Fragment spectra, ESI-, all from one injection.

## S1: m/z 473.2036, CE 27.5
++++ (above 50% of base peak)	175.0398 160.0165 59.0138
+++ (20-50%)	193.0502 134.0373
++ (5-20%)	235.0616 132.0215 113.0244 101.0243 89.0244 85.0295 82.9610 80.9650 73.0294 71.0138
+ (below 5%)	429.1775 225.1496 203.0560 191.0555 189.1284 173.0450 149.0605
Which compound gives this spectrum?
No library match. No confident formula. Fragments with one fitting formula: 113.0244 C5H5O3-, 101.0243 C4H5O3-, 89.0244 C3H5O3-, 85.0295 C4H5O2-, 73.0294 C3H5O2-, 71.0138 C3H3O2-, 59.0138 C2H3O2-.

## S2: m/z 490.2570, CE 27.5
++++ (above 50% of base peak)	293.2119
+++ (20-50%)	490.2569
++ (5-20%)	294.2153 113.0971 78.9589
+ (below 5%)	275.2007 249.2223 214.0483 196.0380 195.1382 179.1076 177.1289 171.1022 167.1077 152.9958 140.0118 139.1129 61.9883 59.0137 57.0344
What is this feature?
The ion is C23H41NO8P-.

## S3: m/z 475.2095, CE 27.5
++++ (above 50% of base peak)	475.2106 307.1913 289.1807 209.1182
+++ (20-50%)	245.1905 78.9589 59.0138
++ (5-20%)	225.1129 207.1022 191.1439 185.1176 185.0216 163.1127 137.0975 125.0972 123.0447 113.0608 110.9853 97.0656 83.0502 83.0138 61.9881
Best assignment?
Ion C22H36O9P-, likely [M-H]- of C22H37O9P; structure open. Estimated probability 0.75.
Peak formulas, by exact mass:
- 475.2106 C22H36O9P- precursor
- 307.1913 C18H27O4- loss of C4H9O5P
- 289.1807 C18H25O3- loss of C4H11O6P
- 225.1129 C12H17O4-
- 209.1182 C12H17O3-
- 207.1022 C12H15O3-
- 191.1439 C13H19O-
- 185.0216 C4H10O6P-
- 163.1127 C11H15O-
- 137.0975 C9H13O-
- 125.0972 C8H13O-
- 123.0447 C7H7O2-
- 113.0608 C6H9O2-
- 110.9853 CH4O4P-
- 97.0656 C6H9O-
- 83.0502 C5H7O-
- 83.0138 C4H3O2-
- 78.9589 O3P-
- 59.0138 C2H3O2-

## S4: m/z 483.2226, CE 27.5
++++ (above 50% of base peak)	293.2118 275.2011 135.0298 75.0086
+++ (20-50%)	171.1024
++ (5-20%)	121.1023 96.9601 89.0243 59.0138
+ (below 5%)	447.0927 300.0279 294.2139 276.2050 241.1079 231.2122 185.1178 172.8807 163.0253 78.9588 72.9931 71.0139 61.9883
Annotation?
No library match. No confident formula. Fragments with one fitting formula: 121.1023 C9H13-, 89.0243 C3H5O3-, 75.0086 C2H3O3-, 59.0138 C2H3O2-.

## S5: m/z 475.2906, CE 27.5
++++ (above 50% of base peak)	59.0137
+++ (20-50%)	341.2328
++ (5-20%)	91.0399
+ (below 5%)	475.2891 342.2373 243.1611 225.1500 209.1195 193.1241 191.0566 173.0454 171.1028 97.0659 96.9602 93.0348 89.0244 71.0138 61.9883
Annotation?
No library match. No confident formula. Fragments with one fitting formula: 91.0399 C3H7O3-, 59.0137 C2H3O2-.

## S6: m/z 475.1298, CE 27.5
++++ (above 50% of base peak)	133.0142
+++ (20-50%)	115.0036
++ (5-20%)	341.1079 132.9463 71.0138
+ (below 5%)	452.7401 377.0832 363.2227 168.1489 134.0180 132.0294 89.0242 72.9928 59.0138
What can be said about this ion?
Ion formula probably C16H27O16-. Estimated probability 0.51.
Peak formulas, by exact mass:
- 133.0142 C4H5O5-
- 115.0036 C4H3O4-
- 72.9928 C2HO3-
- 71.0138 C3H3O2-

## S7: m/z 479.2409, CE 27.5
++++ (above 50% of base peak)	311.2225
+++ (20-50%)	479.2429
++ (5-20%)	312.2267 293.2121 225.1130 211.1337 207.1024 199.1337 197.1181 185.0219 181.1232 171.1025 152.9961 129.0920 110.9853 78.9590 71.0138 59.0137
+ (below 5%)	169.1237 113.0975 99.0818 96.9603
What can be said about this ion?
Ion C22H40O9P-, likely [M-H]- of C22H41O9P; structure open. Estimated probability 0.72.
Chance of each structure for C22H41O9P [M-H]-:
- CCCCCC1OC1CC1OC1CCCCCCCC(=O)OCC(O)COP(=O)(O)OC (in silico) (15%)
- none of these (85%)
Peak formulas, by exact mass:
- 479.2429 C22H40O9P- precursor
- 311.2225 C18H31O4- loss of C4H9O5P
- 293.2121 C18H29O3- loss of C4H11O6P
- 225.1130 C12H17O4-
- 211.1337 C12H19O3-
- 207.1024 C12H15O3-
- 199.1337 C11H19O3-
- 197.1181 C11H17O3-
- 185.0219 C4H10O6P-
- 181.1232 C11H17O2-
- 171.1025 C9H15O3-
- 152.9961 C3H6O5P-
- 129.0920 C7H13O2-
- 110.9853 CH4O4P-
- 78.9590 O3P-
- 71.0138 C3H3O2-
- 59.0137 C2H3O2-

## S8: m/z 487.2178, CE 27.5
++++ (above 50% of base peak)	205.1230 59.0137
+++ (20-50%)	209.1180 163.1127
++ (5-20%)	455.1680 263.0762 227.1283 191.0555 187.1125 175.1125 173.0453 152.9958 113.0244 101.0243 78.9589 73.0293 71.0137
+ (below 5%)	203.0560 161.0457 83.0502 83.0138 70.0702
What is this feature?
Ion formula probably C23H35O11-. Estimated probability 0.80.
Chance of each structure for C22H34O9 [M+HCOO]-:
- CC1CCCC=CC2CC(OC3OC(CO)C(O)C(O)C3O)CC2C(O)C=CC(=O)O1 (14%)
- none of these (86%)
Peak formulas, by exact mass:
- 209.1180 C12H17O3-
- 205.1230 C13H17O2-
- 203.0560 C8H11O6-
- 187.1125 C13H15O-
- 175.1125 C12H15O-
- 173.0453 C7H9O5-
- 163.1127 C11H15O-
- 161.0457 C6H9O5-
- 113.0244 C5H5O3-
- 101.0243 C4H5O3-
- 83.0502 C5H7O-
- 83.0138 C4H3O2-
- 73.0293 C3H5O2-
- 71.0137 C3H3O2-
- 59.0137 C2H3O2-

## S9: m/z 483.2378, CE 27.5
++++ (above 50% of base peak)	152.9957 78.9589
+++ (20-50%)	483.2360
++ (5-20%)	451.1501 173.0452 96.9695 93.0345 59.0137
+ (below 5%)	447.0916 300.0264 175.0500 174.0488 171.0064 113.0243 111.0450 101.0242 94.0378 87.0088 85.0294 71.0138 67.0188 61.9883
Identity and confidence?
A weak lead: LPA 18:1;O3, C21H41O10P, [M-H]-. Estimated probability 0.69.
Peak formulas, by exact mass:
- 483.2360 C21H40O10P- precursor
- 173.0452 C7H9O5-
- 152.9957 C3H6O5P-
- 96.9695 H2O4P-
- 93.0345 C6H5O-
- 78.9589 O3P-
- 59.0137 C2H3O2-

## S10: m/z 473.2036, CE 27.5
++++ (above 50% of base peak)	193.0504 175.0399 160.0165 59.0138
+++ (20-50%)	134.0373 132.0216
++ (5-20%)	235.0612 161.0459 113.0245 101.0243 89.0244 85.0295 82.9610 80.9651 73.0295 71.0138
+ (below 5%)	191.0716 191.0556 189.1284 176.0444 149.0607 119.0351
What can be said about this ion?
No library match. No confident formula. Fragments with one fitting formula: 161.0459 C6H9O5-, 113.0245 C5H5O3-, 101.0243 C4H5O3-, 89.0244 C3H5O3-, 85.0295 C4H5O2-, 73.0295 C3H5O2-, 71.0138 C3H3O2-, 59.0138 C2H3O2-.

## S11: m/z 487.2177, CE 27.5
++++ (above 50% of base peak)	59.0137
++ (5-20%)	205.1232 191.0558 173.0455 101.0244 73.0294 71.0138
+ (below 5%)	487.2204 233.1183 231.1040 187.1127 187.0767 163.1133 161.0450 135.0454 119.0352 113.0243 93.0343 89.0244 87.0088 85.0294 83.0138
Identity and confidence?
Ion formula probably C23H35O11-. Estimated probability 0.83.
Peak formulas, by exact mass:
- 487.2204 C23H35O11- precursor
- 205.1232 C13H17O2-
- 191.0558 C7H11O6-
- 173.0455 C7H9O5-
- 101.0244 C4H5O3-
- 89.0244 C3H5O3-
- 73.0294 C3H5O2-
- 71.0138 C3H3O2-
- 59.0137 C2H3O2-

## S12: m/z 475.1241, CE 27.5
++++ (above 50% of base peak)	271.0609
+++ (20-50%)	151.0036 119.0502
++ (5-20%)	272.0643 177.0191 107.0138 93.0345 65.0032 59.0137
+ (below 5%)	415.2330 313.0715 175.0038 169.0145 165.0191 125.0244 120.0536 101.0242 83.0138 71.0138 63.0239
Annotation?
Ion C23H23O11-, likely [M-H]- of C23H24O11; structure open.

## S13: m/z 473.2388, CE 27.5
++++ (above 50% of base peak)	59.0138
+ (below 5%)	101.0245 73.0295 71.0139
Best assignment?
Ion formula probably C23H37O10-. Estimated probability 0.51.
Peak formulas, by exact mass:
- 59.0138 C2H3O2-

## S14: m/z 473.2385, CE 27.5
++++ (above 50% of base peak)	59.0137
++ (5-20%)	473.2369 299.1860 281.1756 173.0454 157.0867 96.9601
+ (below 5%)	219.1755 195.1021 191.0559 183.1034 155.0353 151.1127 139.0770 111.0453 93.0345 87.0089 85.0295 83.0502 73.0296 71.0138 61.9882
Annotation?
Ion formula probably C23H37O10-. Estimated probability 0.59.
Peak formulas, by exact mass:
- 473.2369 C23H37O10- precursor
- 281.1756 C16H25O4- loss of C7H12O6
- 191.0559 C7H11O6-
- 173.0454 C7H9O5-
- 157.0867 C8H13O3-
- 59.0137 C2H3O2-

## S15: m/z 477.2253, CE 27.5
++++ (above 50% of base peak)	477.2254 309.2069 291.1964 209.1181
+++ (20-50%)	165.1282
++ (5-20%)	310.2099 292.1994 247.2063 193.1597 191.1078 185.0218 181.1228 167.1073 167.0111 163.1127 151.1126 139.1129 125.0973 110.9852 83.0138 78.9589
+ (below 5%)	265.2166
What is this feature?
Ion formula probably C22H38O9P-. Estimated probability 0.51.
Peak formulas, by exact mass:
- 477.2254 C22H38O9P- precursor
- 309.2069 C18H29O4- loss of C4H9O5P
- 291.1964 C18H27O3- loss of C4H11O6P
- 209.1181 C12H17O3-
- 193.1597 C13H21O-
- 191.1078 C12H15O2-
- 185.0218 C4H10O6P-
- 167.1073 C10H15O2-
- 167.0111 C4H8O5P-
- 165.1282 C11H17O-
- 163.1127 C11H15O-
- 151.1126 C10H15O-
- 139.1129 C9H15O-
- 125.0973 C8H13O-
- 110.9852 CH4O4P-
- 83.0138 C4H3O2-
- 78.9589 O3P-

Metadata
Source given for the study: Calystegia hederacea
Instrument: Q Exactive
Data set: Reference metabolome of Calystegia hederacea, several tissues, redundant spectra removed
